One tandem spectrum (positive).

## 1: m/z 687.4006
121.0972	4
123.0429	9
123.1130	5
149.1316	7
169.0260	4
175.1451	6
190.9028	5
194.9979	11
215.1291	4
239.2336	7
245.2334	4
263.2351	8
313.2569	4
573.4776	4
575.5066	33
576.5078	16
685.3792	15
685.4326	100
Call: Ion formula probably C44H56NaO5+. Another ion of the same compound would help confirm this. Retention time: 13.6 min.

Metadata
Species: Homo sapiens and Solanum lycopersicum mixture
Mass spectrometer: maXis
Serum percent: 25
Extract: 70/30 methanol/water, SPE Oasis HLB
Material: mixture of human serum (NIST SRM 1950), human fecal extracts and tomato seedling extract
Dataset: Gradient benchmark dataset for ordination methods (q-TOF data only)
Keywords: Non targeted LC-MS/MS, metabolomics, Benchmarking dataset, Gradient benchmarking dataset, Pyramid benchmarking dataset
